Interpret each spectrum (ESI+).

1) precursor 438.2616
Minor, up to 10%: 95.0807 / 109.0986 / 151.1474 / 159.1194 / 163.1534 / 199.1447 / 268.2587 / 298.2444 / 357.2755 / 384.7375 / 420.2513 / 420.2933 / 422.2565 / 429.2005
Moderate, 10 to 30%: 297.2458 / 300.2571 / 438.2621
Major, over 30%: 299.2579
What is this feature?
Ranked ion formulas (unconfirmed): C19H40N3O6S+ 0.09. Observed at 6.7 min.

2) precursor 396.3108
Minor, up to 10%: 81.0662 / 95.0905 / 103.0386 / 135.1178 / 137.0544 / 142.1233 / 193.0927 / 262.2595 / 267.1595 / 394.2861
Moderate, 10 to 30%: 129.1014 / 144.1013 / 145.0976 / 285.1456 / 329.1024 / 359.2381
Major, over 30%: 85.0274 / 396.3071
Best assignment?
Best ion formula, uncertain: C23H42NO4+. Observed at 6.8 min.

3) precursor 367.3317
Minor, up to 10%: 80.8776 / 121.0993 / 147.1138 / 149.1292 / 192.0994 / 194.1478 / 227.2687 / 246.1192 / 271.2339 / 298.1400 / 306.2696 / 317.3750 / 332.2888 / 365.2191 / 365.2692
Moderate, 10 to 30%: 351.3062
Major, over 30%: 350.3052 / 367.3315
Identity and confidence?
Ion C22H43N2O2+, likely [M+H]+ of C22H42N2O2; structure open. Observed at 6.6 min.
Peak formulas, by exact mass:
  367.3315 C22H43N2O2+ precursor
  350.3052 C22H40NO2+ (loss of NH3)

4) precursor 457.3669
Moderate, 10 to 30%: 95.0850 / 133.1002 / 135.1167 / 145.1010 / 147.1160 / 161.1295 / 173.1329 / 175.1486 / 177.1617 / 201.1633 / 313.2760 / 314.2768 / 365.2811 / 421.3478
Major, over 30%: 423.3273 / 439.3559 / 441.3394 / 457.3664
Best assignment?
The ion is C30H49O3+. Observed at 7.2 min.

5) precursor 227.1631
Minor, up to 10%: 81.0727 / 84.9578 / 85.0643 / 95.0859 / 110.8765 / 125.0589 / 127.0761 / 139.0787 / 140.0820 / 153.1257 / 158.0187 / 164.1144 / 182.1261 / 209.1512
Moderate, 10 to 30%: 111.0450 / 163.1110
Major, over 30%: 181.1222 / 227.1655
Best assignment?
Best ion formula, uncertain: C13H23O3+. The call may need more than this one scan. Observed at 7.1 min.
Peak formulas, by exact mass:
  227.1655 C13H23O3+ precursor
  181.1222 C11H17O2+ (loss of C2H6O)
  163.1110 C11H15O+ (loss of C2H8O2)
  125.0589 C7H9O2+
  95.0859 C7H11+
  85.0643 C5H9O+

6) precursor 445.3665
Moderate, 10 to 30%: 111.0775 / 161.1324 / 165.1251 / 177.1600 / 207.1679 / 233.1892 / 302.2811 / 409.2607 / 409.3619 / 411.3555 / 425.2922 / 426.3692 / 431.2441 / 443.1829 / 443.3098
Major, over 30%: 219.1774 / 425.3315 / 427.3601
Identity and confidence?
Best ion formula, uncertain: C29H49O3+. Some main peaks are unassigned, so the spectrum may be mixed. Observed at 6.8 min.

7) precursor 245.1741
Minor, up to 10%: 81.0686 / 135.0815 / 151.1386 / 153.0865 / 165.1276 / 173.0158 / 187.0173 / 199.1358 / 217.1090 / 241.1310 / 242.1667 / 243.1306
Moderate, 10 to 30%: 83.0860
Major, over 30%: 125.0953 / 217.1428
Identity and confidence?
Mass differences fit C2H4 to 217.1428. Ranked ion formulas (unconfirmed): C13H25O4+ 0.53. The first would be C13H24O4 as [M+H]+. Under C13H25O4+: assigned ions: 217.1428 C11H21O4+, 165.1276 C11H17O+, 125.0953 C8H13O+, 83.0860 C6H11+, 81.0686 C6H9+. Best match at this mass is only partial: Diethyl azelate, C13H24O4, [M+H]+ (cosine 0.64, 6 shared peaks). Observed at 7.0 min.

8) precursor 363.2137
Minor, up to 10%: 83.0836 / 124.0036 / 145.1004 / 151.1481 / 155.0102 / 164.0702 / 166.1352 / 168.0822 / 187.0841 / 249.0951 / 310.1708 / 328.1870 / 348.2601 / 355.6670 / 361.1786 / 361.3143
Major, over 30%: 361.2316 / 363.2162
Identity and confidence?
Low-mass fragments fit 151.1481 C11H19+, 145.1004 C11H13+. Observed at 7.3 min.

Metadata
Organism: Mus musculus
Mass spectrometer: Bruker impact HD (Q-TOF)
Preparation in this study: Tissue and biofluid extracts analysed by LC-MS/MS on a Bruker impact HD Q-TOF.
Run details: time: embryonic day 17.5
Title: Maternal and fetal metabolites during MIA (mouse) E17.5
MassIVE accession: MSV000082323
